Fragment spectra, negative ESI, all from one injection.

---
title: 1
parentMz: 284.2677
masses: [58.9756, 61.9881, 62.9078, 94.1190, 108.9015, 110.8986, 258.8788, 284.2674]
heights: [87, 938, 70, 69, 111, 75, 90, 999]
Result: Tentative composition C18H35O2-. The selected precursor is its M+1 isotope peak. RT = 265 s Collision energy 35.

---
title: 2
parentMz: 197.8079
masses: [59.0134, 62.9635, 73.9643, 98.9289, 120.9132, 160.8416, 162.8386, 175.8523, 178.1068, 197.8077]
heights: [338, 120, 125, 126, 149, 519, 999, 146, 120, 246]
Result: Likely inorganic or metal-containing ion. RT = 265 s Collision energy 35.

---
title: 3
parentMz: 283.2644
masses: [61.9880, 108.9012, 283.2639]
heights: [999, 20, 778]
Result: Tentative composition C18H35O2-. Some main peaks are unassigned, so the spectrum may be mixed. RT = 264 s Collision energy 35.

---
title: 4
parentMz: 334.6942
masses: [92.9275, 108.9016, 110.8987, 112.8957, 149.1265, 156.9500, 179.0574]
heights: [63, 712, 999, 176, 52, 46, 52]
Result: Likely inorganic or metal-containing ion. RT = 265 s Collision energy 35.

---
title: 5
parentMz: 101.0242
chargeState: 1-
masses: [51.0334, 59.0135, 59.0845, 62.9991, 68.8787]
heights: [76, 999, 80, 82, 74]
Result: Tentative composition C4H5O3-. RT = 263 s Collision energy 35.
Peaks:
59.0135 = C2H3O2- loss of C2H2O

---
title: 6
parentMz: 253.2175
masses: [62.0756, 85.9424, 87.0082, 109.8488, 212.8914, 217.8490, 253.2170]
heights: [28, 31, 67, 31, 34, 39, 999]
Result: Tentative composition C16H29O2-. RT = 266 s Collision energy 35.

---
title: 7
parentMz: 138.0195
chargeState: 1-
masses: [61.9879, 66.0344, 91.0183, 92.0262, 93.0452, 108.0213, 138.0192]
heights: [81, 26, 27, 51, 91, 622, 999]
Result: Ion formula C6H4NO3-; adduct and structure open. RT = 264 s Collision energy 35.

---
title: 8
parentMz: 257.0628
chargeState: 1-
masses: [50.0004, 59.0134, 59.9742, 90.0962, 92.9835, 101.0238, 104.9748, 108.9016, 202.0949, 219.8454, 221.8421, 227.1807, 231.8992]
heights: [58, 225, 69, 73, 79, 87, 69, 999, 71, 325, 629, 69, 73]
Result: Ion formula C8H15ClNO6-; adduct and structure open. The selected precursor is its M+1 isotope peak. RT = 265 s Collision energy 35.

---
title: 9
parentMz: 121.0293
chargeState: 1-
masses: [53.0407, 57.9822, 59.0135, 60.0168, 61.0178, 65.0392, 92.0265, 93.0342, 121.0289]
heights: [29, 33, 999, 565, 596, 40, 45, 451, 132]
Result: Ion C7H5O2-, likely [M-H]- of C7H6O2; structure open. RT = 263 s Collision energy 35.

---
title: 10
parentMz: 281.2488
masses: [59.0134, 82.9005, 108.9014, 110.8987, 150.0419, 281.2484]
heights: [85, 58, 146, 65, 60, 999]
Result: Tentative composition C18H33O2-. This scan alone may not settle the call. RT = 265 s Collision energy 35.

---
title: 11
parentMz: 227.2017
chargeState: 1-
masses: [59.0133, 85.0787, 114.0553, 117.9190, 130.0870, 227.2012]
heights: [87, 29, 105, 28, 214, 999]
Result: Ion C14H27O2-, likely [M-H]- of C14H28O2; structure open. RT = 266 s Collision energy 35.

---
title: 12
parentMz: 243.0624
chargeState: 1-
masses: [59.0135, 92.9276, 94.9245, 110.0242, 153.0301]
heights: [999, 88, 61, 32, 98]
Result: [M-H]- of C9H12N2O6; best candidate, uncertain: Pseudouridine, O=c1[nH]cc(C2OC(CO)C(O)C2O)c(=O)[nH]1. RT = 265 s Collision energy 35.
Peaks:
153.0301 = C6H5N2O3- loss of C3H6O3
59.0135 = C2H3O2-
Structure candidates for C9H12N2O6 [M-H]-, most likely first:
Pseudouridine, O=c1[nH]cc(C2OC(CO)C(O)C2O)c(=O)[nH]1 (60%)
O=c1cc(C2OC(CO)C(O)C2O)[nH]c(=O)[nH]1 (4%)
other (36%)

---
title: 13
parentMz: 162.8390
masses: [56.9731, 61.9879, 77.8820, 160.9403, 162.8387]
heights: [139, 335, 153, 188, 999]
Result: Likely inorganic or metal-containing ion. RT = 267 s Collision energy 35.

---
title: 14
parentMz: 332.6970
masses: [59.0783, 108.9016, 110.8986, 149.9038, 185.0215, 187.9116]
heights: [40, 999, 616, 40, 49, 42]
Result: Likely inorganic or metal-containing ion. RT = 265 s Collision energy 35.

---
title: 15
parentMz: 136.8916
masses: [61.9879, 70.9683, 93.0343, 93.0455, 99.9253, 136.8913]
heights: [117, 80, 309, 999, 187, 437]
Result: No formula scored well. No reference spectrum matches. The spectrum may be mixed. RT = 265 s Collision energy 35.

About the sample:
Sample origin: Vibrio cholerae
Mass spectrometer: Thermo Fusion Orbitrap
Strain: N16961 background
Method: hilic neg
Material: bacterial cells
This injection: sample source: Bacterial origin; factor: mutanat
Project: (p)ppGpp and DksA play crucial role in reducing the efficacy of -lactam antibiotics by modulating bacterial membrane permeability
